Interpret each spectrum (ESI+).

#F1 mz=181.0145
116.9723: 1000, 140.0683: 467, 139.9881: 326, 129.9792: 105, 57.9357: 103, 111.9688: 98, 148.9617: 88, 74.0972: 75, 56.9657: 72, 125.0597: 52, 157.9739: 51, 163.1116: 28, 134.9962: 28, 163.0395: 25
Likely inorganic or metal-containing ion. (p = 0.80). tR 257 s.

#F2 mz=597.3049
337.2743: 1000 "C21H37O3+", 81.0707: 419 "C6H9+", 67.0552: 383 "C5H7+", 95.0863: 320 "C7H11+", 98.9849: 311 "H4O4P+", 155.0107: 281 "C3H8O5P+", 69.0708: 192 "C5H9+", 109.1019: 137 "C8H13+", 93.0707: 126 "C7H9+", 55.0553: 100 "C4H7+", 107.0861: 98 "C8H11+", 263.2375: 93 "C18H31O+", 83.0863: 92 "C6H11+", 79.0552: 91 "C6H7+"
Tentatively the lipid LPI 18:2 (C27H49O12P, [M+H]+). (p = 0.59). tR 258 s.

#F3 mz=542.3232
146.9821: 1000 "C2H5NaO4P+", 542.3232: 701 "C26H50NNaO7P+ precursor", 86.0973: 491 "C5H12N+", 337.2750: 321 "C21H37O3+", 483.2489: 302 "C23H41NaO7P+ (loss of C3H9N)", 81.0708: 183 "C6H9+", 67.0553: 164 "C5H7+", 95.0864: 146 "C7H11+", 69.0707: 93 "C5H9+", 83.0865: 65 "C6H11+", 89.0604: 58, 55.0552: 51 "C4H7+", 109.1016: 50 "C8H13+", 97.1019: 42 "C7H13+"
Likely the lipid LPC 18:2 (C26H50NO7P, [M+Na]+). (p = 0.84). tR 261 s.

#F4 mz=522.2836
184.0735: 1000 "C5H15NO4P+", 337.2742: 610 "C21H37O3+ (loss of C3H8NO6P)", 88.0401: 496 "C3H6NO2+", 185.0774: 377, 186.0778: 266, 98.9848: 251 "H4O4P+", 86.0973: 251 "C5H12N+", 106.0506: 250 "C3H8NO3+", 81.0709: 226 "C6H9+", 67.0552: 199 "C5H7+", 95.0862: 172 "C7H11+", 125.0001: 146 "C2H6O4P+", 155.0105: 133 "C3H8O5P+", 69.0708: 124 "C5H9+"
Tentatively the lipid LPS 18:2 (C24H44NO9P, [M+H]+). (p = 0.50). tR 263 s.

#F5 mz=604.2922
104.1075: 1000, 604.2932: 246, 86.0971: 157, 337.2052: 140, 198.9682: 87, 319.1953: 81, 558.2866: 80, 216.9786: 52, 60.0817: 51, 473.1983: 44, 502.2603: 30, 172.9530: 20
Low-mass fragments fit 104.1075 C5H14NO+, 86.0971 C5H12N+, 60.0817 C3H10N+. Often a marker: 104.1075 (choline), 86.0971 (leucine or isoleucine immonium); isomers are possible. Formula: undetermined. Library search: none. tR 267 s.

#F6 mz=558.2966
104.1075: 1000 "C5H14NO+", 558.2953: 493 "C26H50KNO7P+ precursor", 86.0972: 271 "C5H12N+", 499.2217: 144 "C23H41KO7P+ (loss of C3H9N)", 133.0861: 45, 139.0872: 45, 417.2493: 41, 59.0153: 40, 89.0604: 39, 93.0623: 33
Tentatively the lipid LPC 18:2 (C26H50NO7P, [M+K]+). (p = 0.58). tR 269 s.

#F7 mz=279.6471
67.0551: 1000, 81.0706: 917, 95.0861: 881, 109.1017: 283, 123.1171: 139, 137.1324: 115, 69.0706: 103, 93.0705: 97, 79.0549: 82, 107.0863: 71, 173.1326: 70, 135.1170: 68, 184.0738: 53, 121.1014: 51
Low-mass fragments fit 79.0549 C6H7+, 69.0706 C5H9+, 67.0551 C5H7+. Formula: undetermined. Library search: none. tR 269 s.

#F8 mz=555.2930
155.0104: 1000 "C3H8O5P+", 313.2740: 624 "C19H37O3+", 98.9847: 526 "H4O4P+", 57.0708: 256 "C4H9+", 71.0864: 246 "C5H11+", 95.0862: 179 "C7H11+", 393.2399: 121 "C19H38O6P+ (loss of C6H10O5)", 85.1019: 119 "C6H13+", 537.2826: 113 "C25H46O10P+ (loss of H2O)", 109.1017: 93 "C8H13+", 81.0706: 92 "C6H9+", 83.0862: 88 "C6H11+", 69.0707: 70 "C5H9+", 317.0625: 69 "C9H18O10P+"
Likely the lipid LPI 16:0 (C25H49O12P, [M+H-H2O]+). (p = 0.82). tR 272 s.

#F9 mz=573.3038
313.2736: 1000 "C19H37O3+", 155.0105: 234 "C3H8O5P+", 57.0708: 188 "C4H9+", 71.0864: 165 "C5H11+", 98.9847: 140 "H4O4P+", 85.1019: 108 "C6H13+", 95.0861: 97 "C7H11+", 537.2838: 72 "C25H46O10P+ (loss of 2 H2O)", 83.0862: 59 "C6H11+", 81.0706: 52 "C6H9+", 67.0550: 50 "C5H7+", 109.1015: 45 "C8H13+", 393.2409: 44 "C19H38O6P+ (loss of C6H12O6)", 109.0288: 32
Likely the lipid LPI 16:0 (C25H49O12P, [M+H]+). (p = 0.79). tR 272 s.

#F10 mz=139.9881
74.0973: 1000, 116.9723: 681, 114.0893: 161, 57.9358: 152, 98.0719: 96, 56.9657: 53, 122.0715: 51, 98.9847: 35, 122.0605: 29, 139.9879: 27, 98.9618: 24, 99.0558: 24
Likely inorganic or metal-containing ion. A better scan would help confirm this. (p = 0.78). tR 274 s.

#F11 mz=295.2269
277.2162: 1000 "C18H29O2+ (loss of H2O)", 151.1117: 560 "C10H15O+ (loss of C8H16O2)", 81.0342: 487 "C5H5O+", 67.0551: 414 "C5H7+", 93.0704: 396 "C7H9+", 81.0706: 386 "C6H9+", 69.0707: 355 "C5H9+", 95.0497: 336 "C6H7O+", 79.0549: 324 "C6H7+", 107.0860: 226 "C8H11+ (loss of C10H20O3)", 133.1013: 169 "C10H13+ (loss of C8H18O3)", 105.0703: 169 "C8H9+ (loss of C10H22O3)", 95.0859: 159 "C7H11+", 109.1016: 156 "C8H13+ (loss of C10H18O3)"
Tentatively the lipid FA 18:3;O (C18H30O3, [M+H]+). (p = 0.69). tR 281 s.

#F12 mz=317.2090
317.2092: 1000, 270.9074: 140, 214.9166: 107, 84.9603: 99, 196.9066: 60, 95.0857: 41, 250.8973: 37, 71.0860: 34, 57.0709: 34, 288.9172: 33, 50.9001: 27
The ion is C18H30NaO3+. Another ion of the same compound would help confirm this. tR 283 s.

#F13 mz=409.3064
130.0500: 1000 "C5H8NO3+", 84.0451: 430 "C4H6NO+", 129.0658: 381 "C5H9N2O2+", 147.0763: 320 "C5H11N2O3+", 83.0610: 219 "C4H7N2+", 81.0706: 127 "C6H9+", 95.0861: 103 "C7H11+", 263.2369: 95 "C18H31O+ (loss of C5H10N2O3)", 67.0551: 90 "C5H7+", 101.0713: 76 "C4H9N2O+", 409.3058: 74 "C23H41N2O4+ precursor", 176.8037: 71, 61.9422: 49, 79.0550: 48 "C6H7+"
Tentatively the lipid FA 18:2 amide of glutamine (C23H40N2O4, [M+H]+). (p = 0.54). tR 284 s.

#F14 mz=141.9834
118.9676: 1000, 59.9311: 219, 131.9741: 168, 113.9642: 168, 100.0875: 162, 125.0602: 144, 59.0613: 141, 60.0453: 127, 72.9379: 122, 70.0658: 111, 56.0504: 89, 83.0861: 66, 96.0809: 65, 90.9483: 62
Probably not a sample metabolite as such: chromium adduct ion, CrC2H6N2O2+. (p = 0.71). tR 285 s.

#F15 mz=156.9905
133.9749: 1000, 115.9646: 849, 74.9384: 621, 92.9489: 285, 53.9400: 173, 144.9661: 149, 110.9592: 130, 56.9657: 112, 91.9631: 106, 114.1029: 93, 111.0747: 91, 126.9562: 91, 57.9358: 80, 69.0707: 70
Likely inorganic or metal-containing ion. (p = 0.80). tR 286 s.

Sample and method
Acquired on: Orbitrap
Run type: pooled QC
Keywords: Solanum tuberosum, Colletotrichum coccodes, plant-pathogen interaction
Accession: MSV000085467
